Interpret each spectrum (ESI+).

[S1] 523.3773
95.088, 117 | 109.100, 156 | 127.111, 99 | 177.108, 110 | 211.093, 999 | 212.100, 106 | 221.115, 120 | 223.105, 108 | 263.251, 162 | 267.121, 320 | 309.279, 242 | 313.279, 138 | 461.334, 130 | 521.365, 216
No formula scored well. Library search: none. Retention time: 12.7 min.

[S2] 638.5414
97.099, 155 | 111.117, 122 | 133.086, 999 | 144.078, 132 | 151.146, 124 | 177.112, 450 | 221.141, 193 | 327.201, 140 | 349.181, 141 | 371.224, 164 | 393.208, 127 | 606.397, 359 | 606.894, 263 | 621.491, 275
By mass alone: 111.117 C8H15+, 97.099 C7H13+. No formula scored well. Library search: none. Retention time: 13.3 min.

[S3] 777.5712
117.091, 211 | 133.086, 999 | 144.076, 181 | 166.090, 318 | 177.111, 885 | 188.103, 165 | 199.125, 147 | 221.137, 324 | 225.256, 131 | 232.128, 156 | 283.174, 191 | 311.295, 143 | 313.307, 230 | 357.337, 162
No formula scored well. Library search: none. Retention time: 13.6 min.

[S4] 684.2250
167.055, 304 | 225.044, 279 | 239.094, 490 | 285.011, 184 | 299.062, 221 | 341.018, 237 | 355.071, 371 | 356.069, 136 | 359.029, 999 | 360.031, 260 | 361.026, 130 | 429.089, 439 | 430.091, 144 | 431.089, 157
Likely siloxane background ion. Retention time: 13.6 min.

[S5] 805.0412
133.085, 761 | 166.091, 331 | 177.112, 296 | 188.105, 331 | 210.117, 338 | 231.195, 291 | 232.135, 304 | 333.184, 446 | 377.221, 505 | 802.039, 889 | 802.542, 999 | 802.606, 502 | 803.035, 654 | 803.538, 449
No formula scored well. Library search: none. Retention time: 13.7 min.

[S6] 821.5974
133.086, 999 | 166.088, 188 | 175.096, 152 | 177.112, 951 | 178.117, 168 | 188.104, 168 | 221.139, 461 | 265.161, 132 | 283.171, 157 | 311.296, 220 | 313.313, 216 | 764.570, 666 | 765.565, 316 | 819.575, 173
No formula scored well. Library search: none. Retention time: 13.7 min.

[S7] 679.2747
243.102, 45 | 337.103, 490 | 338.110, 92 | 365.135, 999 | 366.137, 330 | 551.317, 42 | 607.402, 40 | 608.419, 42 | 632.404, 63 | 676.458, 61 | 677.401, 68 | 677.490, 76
Tentative formulas, best first: C37H43O12+ (score 0.19, explains 50%). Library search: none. Retention time: 14.0 min.

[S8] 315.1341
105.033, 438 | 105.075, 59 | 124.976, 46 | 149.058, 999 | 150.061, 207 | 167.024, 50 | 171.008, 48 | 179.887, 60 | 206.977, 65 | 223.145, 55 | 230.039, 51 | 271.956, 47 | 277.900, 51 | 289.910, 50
Tentative formulas, best first: C15H24O5P+ (score 0.17, explains 53%). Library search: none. Retention time: 15.1 min.

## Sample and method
Source given for the study: Colostethus panamansis
Instrument: maXis
Sample: setting: ventral skin; medium: R2A broth; extract: ethyl acetate
Study: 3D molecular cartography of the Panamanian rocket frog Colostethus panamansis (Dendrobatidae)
